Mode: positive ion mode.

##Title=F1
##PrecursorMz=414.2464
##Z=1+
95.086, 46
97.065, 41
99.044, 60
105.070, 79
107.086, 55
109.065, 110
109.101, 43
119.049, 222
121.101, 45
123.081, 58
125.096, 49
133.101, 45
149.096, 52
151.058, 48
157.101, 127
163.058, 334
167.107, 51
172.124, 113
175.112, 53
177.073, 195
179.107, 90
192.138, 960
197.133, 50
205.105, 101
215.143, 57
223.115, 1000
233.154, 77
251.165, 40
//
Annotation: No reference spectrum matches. Ranked ion formulas (unconfirmed): C25H36NO2S+ (100% of fragment height). If C25H36NO2S+: fragment formulas: 233.154 C15H21O2+, 223.115 C13H19OS+, 215.143 C15H19O+, 205.105 C13H17S+, 197.133 C15H17+, 192.138 C12H18NO+, 179.107 C11H15O2+, 177.073 C11H13S+, 175.112 C12H15O+, 167.107 C10H15O2+, 163.058 C10H11S+, 157.101 C12H13+, 151.058 C9H11S+, 149.096 C10H13O+, 133.101 C10H13+, 125.096 C8H13O+, 119.049 C8H7O+, 109.101 C8H13+, 109.065 C7H9O+, 107.086 C8H11+, 105.070 C8H9+, 99.044 C5H7O2+, 97.065 C6H9O+, 95.086 C7H11+. Retention 8.1 min.

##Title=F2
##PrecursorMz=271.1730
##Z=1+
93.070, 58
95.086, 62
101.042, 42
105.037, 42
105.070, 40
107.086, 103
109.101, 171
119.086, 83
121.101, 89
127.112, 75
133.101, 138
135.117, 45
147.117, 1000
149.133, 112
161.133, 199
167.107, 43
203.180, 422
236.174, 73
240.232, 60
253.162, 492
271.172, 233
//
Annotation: C15H27O2S+; most likely C15H26O2S as [M+H]+. No structure assigned. Retention 8.5 min.
Peaks: 93.070 C7H9+ (loss of C8H18O2S); 95.086 C7H11+ (loss of C8H16O2S); 101.042 C5H9S+ (loss of C10H18O2); 105.037 C4H9OS+ (loss of C11H18O); 105.070 C8H9+ (loss of C7H18O2S); 107.086 C8H11+ (loss of C7H16O2S); 109.101 C8H13+ (loss of C7H14O2S); 119.086 C9H11+ (loss of C6H16O2S); 127.112 C8H15O+ (loss of C7H12OS); 133.101 C10H13+ (loss of C5H14O2S); 135.117 C10H15+ (loss of C5H12O2S); 147.117 C11H15+ (loss of C4H12O2S); 149.133 C11H17+ (loss of C4H10O2S); 161.133 C12H17+ (loss of C3H10O2S); 167.107 C10H15O2+ (loss of C5H12S); 203.180 C15H23+ (loss of H4O2S); 253.162 C15H25OS+ (loss of H2O); 271.172 C15H27O2S+ (precursor)

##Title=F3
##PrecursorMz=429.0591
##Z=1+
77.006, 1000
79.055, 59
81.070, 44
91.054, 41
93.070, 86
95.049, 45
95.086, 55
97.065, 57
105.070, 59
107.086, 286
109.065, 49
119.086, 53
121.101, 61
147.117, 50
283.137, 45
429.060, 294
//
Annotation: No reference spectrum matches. No formula scored well. Small ions: 119.086 C9H11+, 107.086 C8H11+, 105.070 C8H9+, 97.065 C6H9O+, 95.086 C7H11+, 93.070 C7H9+, 79.055 C6H7+. Retention 8.1 min.

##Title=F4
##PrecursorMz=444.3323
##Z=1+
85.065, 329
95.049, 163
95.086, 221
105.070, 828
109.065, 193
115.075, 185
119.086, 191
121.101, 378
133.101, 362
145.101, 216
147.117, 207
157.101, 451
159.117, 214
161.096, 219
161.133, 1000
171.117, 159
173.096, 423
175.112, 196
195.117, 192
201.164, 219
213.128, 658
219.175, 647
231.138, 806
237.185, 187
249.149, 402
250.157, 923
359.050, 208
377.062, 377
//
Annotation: C24H46NO6+; most likely C24H42O6 as [M+NH4]+. No structure assigned. This scan alone may not settle the call. Retention 8.8 min.
Peaks: 85.065 C5H9O+; 95.049 C6H7O+; 95.086 C7H11+; 105.070 C8H9+; 109.065 C7H9O+; 115.075 C6H11O2+; 119.086 C9H11+; 133.101 C10H13+; 145.101 C11H13+; 147.117 C11H15+; 157.101 C12H13+; 159.117 C12H15+; 161.096 C11H13O+; 161.133 C12H17+; 171.117 C13H15+; 173.096 C12H13O+; 175.112 C12H15O+; 195.117 C15H15+; 201.164 C15H21+; 213.128 C15H17O+; 219.175 C15H23O+; 231.138 C15H19O2+; 237.185 C15H25O2+

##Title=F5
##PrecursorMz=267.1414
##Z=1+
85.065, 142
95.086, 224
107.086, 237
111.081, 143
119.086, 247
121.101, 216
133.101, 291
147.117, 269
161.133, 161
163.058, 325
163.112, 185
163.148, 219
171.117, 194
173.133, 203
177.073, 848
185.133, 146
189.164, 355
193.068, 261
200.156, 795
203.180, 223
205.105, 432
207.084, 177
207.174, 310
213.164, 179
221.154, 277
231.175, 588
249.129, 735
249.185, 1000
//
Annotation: C15H23O2S+; most likely C15H22O2S as [M+H]+. No structure assigned. Retention 8.3 min.
Peaks: 85.065 C5H9O+ (loss of C10H14OS); 95.086 C7H11+ (loss of C8H12O2S); 107.086 C8H11+ (loss of C7H12O2S); 111.081 C7H11O+ (loss of C8H12OS); 119.086 C9H11+ (loss of C6H12O2S); 133.101 C10H13+ (loss of C5H10O2S); 147.117 C11H15+ (loss of C4H8O2S); 161.133 C12H17+ (loss of C3H6O2S); 163.058 C10H11S+ (loss of C5H12O2); 163.112 C11H15O+ (loss of C4H8OS); 163.148 C12H19+ (loss of C3H4O2S); 171.117 C13H15+ (loss of C2H8O2S); 173.133 C13H17+ (loss of C2H6O2S); 177.073 C11H13S+ (loss of C4H10O2); 185.133 C14H17+ (loss of CH6O2S); 189.164 C14H21+ (loss of CH2O2S); 193.068 C11H13OS+ (loss of C4H10O); 200.156 C15H20+•; 203.180 C15H23+ (loss of O2S); 205.105 C13H17S+ (loss of C2H6O2); 207.084 C12H15OS+ (loss of C3H8O); 207.174 C14H23O+ (loss of COS); 221.154 C14H21O2+ (loss of CH2S)

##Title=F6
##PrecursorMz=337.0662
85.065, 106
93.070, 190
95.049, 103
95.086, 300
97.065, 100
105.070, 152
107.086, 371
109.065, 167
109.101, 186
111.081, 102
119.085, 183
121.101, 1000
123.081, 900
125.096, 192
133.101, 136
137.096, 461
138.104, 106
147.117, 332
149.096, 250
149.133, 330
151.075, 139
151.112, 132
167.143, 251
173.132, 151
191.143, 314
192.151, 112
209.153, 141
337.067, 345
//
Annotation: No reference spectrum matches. No formula scored well. Small ions: 133.101 C10H13+, 125.096 C8H13O+, 119.085 C9H11+, 111.081 C7H11O+, 109.101 C8H13+, 109.065 C7H9O+, 107.086 C8H11+, 105.070 C8H9+, 97.065 C6H9O+, 95.086 C7H11+, 95.049 C6H7O+, 93.070 C7H9+, 85.065 C5H9O+. Retention 8.8 min.

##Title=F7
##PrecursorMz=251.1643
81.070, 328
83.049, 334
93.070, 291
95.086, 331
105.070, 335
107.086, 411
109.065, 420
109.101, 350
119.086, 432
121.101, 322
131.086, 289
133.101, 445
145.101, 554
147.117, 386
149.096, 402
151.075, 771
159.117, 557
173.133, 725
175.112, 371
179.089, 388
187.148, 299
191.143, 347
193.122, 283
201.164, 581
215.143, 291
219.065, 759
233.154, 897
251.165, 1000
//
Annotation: C15H23O3+; most likely C15H22O3 as [M+H]+. No structure assigned. Retention 9.0 min.
Peaks: 81.070 C6H9+ (loss of C9H14O3); 83.049 C5H7O+ (loss of C10H16O2); 93.070 C7H9+ (loss of C8H14O3); 95.086 C7H11+ (loss of C8H12O3); 105.070 C8H9+ (loss of C7H14O3); 107.086 C8H11+ (loss of C7H12O3); 109.065 C7H9O+ (loss of C8H14O2); 109.101 C8H13+ (loss of C7H10O3); 119.086 C9H11+ (loss of C6H12O3); 131.086 C10H11+ (loss of C5H12O3); 133.101 C10H13+ (loss of C5H10O3); 145.101 C11H13+ (loss of C4H10O3); 147.117 C11H15+ (loss of C4H8O3); 149.096 C10H13O+ (loss of C5H10O2); 151.075 C9H11O2+ (loss of C6H12O); 159.117 C12H15+ (loss of C3H8O3); 173.133 C13H17+ (loss of C2H6O3); 175.112 C12H15O+ (loss of C3H8O2); 187.148 C14H19+ (loss of CH2O2 + H2O); 191.143 C13H19O+ (loss of C2H4O2); 193.122 C12H17O2+ (loss of C3H6O); 215.143 C15H19O+ (loss of 2 H2O); 233.154 C15H21O2+ (loss of H2O); 251.165 C15H23O3+ (precursor)

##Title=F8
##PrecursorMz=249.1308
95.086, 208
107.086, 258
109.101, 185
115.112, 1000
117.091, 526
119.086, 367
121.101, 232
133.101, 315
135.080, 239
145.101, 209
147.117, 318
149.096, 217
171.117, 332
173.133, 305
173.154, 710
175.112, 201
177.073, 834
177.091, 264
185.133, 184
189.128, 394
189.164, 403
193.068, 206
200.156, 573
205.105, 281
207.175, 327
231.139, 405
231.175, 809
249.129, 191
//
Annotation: Tentative composition C15H21OS+. This scan alone may not settle the call. Retention 8.3 min.
Peaks: 95.086 C7H11+ (loss of C8H10OS); 107.086 C8H11+ (loss of C7H10OS); 109.101 C8H13+ (loss of C7H8OS); 115.112 C7H15O+ (loss of C8H6S); 119.086 C9H11+ (loss of C6H10OS); 133.101 C10H13+ (loss of C5H8OS); 135.080 C9H11O+ (loss of C6H10S); 145.101 C11H13+ (loss of C4H8OS); 147.117 C11H15+ (loss of C4H6OS); 149.096 C10H13O+ (loss of C5H8S); 171.117 C13H15+ (loss of C2H6OS); 173.133 C13H17+ (loss of C2H4OS); 175.112 C12H15O+ (loss of C3H6S); 177.073 C11H13S+ (loss of C4H8O); 185.133 C14H17+ (loss of CH4OS); 189.128 C13H17O+ (loss of C2H4S); 189.164 C14H21+ (loss of COS); 193.068 C11H13OS+ (loss of C4H8); 200.156 C15H20+•; 205.105 C13H17S+ (loss of C2H4O); 249.129 C15H21OS+ (precursor)

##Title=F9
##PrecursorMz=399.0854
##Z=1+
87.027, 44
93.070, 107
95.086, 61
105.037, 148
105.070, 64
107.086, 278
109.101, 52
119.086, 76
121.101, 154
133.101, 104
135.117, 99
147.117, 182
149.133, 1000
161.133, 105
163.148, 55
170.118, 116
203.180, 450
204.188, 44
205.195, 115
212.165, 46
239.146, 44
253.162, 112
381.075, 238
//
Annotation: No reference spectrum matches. No formula scored well. Neutral losses: H2O to 381.075. Small ions: 170.118 C9H16NO2+, 163.148 C12H19+, 161.133 C12H17+, 149.133 C11H17+, 147.117 C11H15+, 135.117 C10H15+, 133.101 C10H13+, 119.086 C9H11+, 109.101 C8H13+, 107.086 C8H11+, 105.070 C8H9+, 95.086 C7H11+, 93.070 C7H9+. Retention 8.4 min.

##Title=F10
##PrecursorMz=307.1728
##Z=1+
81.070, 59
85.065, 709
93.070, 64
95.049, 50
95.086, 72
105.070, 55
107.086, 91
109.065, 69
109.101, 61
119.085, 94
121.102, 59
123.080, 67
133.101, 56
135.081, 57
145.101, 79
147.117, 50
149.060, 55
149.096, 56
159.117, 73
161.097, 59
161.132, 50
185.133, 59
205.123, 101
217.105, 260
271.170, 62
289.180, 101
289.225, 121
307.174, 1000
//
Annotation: Tentative composition C18H27O2S+. Retention 8.6 min.
Peaks: 81.070 C6H9+; 85.065 C5H9O+; 93.070 C7H9+; 95.049 C6H7O+; 95.086 C7H11+; 105.070 C8H9+; 107.086 C8H11+; 109.065 C7H9O+ (loss of C11H18OS); 109.101 C8H13+ (loss of C10H14O2S); 119.085 C9H11+ (loss of C9H16O2S); 133.101 C10H13+ (loss of C8H14O2S); 135.081 C9H11O+ (loss of C9H16OS); 145.101 C11H13+ (loss of C7H14O2S); 147.117 C11H15+ (loss of C7H12O2S); 149.060 C9H9O2+ (loss of C9H18S); 149.096 C10H13O+ (loss of C8H14OS); 159.117 C12H15+ (loss of C6H12O2S); 161.097 C11H13O+ (loss of C7H14OS); 161.132 C12H17+ (loss of C6H10O2S); 185.133 C14H17+ (loss of C4H10O2S); 205.123 C13H17O2+ (loss of C5H10S); 217.105 C14H17S+ (loss of C4H10O2); 271.170 C18H23O2+ (loss of H4S); 307.174 C18H27O2S+ (precursor)

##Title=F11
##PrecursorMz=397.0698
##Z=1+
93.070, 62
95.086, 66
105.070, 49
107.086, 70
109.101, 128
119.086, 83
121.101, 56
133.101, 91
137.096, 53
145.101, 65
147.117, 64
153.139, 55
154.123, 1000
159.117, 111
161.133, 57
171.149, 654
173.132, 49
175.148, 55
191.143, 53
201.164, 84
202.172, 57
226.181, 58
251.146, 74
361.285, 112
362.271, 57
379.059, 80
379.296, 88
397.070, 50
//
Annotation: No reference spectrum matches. Ranked ion formulas (unconfirmed): C16H22BrN4OS+ (80% of fragment height). Small ions: 171.149 C9H19N2O+, 161.133 C12H17+, 159.117 C12H15+, 154.123 C9H16NO+, 153.139 C9H17N2+, 147.117 C11H15+, 145.101 C11H13+, 137.096 C9H13O+, 133.101 C10H13+, 119.086 C9H11+, 109.101 C8H13+, 107.086 C8H11+, 95.086 C7H11+, 93.070 C7H9+. Retention 8.7 min.

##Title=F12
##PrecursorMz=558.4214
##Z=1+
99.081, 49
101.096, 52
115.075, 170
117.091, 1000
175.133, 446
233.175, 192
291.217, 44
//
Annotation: Tentatively PPG (9), CC(O)COC(C)COC(C)COC(C)COC(C)COC(C)COC(C)COC(C)COC(C)CO (C27H56O10, [M+NH4]+). Retention 8.6 min.
Peaks: 99.081 C6H11O+; 101.096 C6H13O+; 115.075 C6H11O2+; 117.091 C6H13O2+; 175.133 C9H19O3+; 233.175 C12H25O4+; 291.217 C15H31O5+
Chance of each structure for C27H56O10 [M+NH4]+: 67% PPG (9), CC(O)COC(C)COC(C)COC(C)COC(C)COC(C)COC(C)COC(C)COC(C)CO; 33% something else

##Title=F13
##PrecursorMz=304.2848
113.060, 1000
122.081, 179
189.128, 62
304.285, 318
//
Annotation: Tentative composition C17H38NO3+. Retention 8.8 min.
Peaks: 113.060 C6H9O2+ (loss of C11H29NO); 122.081 C4H12NO3+ (loss of C13H26); 304.285 C17H38NO3+ (precursor)
Chance of each structure for C17H37NO3 [M+H]+: 44% N,N-bis(2-hydroxyethyl)tridecan-1-amine oxide, CCCCCCCCCCCCC[N+]([O-])(CCO)CCO; 56% something else

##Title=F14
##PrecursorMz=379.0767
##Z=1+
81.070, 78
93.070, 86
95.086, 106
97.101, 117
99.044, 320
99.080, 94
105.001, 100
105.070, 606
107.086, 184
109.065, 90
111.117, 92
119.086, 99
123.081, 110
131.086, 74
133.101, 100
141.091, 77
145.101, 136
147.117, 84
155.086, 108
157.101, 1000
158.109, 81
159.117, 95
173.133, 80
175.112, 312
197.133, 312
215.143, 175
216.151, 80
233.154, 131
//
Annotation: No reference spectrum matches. Ranked ion formulas (unconfirmed): C16H20BrN4O2+ (92% of fragment height); C19H20ClO4S+ (96% of fragment height). Small ions: 173.133 C13H17+, 159.117 C12H15+, 157.101 C12H13+, 155.086 C12H11+, 147.117 C11H15+, 145.101 C11H13+, 141.091 C8H13O2+, 133.101 C10H13+, 131.086 C10H11+, 119.086 C9H11+, 111.117 C8H15+, 109.065 C7H9O+, 107.086 C8H11+, 105.070 C8H9+, 99.080 C6H11O+, 99.044 C5H7O2+, 97.101 C7H13+, 95.086 C7H11+, 93.070 C7H9+, 81.070 C6H9+. Retention 8.3 min.

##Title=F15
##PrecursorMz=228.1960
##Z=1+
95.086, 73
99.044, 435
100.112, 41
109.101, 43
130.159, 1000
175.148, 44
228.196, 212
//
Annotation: C13H26NO2+; most likely C13H25NO2 as [M+H]+. No structure assigned. Retention 9.0 min.
Peaks: 95.086 C7H11+ (loss of C6H15NO2); 99.044 C5H7O2+ (loss of C8H19N); 100.112 C6H14N+ (loss of C7H12O2); 109.101 C8H13+ (loss of C5H13NO2); 130.159 C8H20N+ (loss of C5H6O2); 175.148 C13H19+ (loss of 2 H2O + NH3); 228.196 C13H26NO2+ (precursor)
Chance of each structure for C13H25NO2 [M+H]+: 35% N-octyl-4-oxopentanamide, CCCCCCCCNC(=O)CCC(C)=O; 65% something else

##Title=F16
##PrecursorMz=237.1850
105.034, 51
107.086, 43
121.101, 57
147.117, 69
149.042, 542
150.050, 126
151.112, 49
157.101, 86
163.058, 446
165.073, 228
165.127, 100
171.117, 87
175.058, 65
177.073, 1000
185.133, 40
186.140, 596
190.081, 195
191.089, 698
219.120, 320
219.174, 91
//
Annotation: C15H25O2+; most likely C15H24O2 as [M+H]+. No structure assigned. Some main peaks are unassigned, so the spectrum may be mixed. Retention 9.0 min.

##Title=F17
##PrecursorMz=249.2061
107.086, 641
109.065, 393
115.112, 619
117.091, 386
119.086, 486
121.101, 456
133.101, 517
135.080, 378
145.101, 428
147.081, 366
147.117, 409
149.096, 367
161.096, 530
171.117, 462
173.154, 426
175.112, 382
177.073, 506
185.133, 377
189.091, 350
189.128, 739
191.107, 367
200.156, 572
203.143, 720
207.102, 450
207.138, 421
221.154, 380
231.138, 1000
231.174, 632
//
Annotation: Tentative composition C13H29O4+. This scan alone may not settle the call. Some main peaks are unassigned, so the spectrum may be mixed. Retention 8.3 min.

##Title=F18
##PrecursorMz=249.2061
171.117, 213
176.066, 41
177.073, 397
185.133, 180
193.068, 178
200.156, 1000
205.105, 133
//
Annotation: Tentative composition C13H29O4+. This scan alone may not settle the call. Some main peaks are unassigned, so the spectrum may be mixed. Retention 8.1 min.

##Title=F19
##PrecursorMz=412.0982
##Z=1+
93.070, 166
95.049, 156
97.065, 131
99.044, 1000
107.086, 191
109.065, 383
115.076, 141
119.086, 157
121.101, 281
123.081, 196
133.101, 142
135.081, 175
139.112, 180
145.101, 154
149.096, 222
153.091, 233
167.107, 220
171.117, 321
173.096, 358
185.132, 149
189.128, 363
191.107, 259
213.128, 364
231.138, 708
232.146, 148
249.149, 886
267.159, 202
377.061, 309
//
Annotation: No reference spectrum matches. Ranked ion formulas (unconfirmed): C19H23ClNO5S+ (100% of fragment height). Neutral losses: H2O + NH3 to 377.061. Small ions: 171.117 C13H15+, 167.107 C10H15O2+, 153.091 C9H13O2+, 149.096 C10H13O+, 145.101 C11H13+, 139.112 C9H15O+, 135.081 C9H11O+, 133.101 C10H13+, 119.086 C9H11+, 115.076 C6H11O2+, 109.065 C7H9O+, 107.086 C8H11+, 99.044 C5H7O2+, 97.065 C6H9O+, 95.049 C6H7O+, 93.070 C7H9+. Retention 8.4 min.

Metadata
Source given for the study: environmental samples
Instrument: Q Exactive
Preparation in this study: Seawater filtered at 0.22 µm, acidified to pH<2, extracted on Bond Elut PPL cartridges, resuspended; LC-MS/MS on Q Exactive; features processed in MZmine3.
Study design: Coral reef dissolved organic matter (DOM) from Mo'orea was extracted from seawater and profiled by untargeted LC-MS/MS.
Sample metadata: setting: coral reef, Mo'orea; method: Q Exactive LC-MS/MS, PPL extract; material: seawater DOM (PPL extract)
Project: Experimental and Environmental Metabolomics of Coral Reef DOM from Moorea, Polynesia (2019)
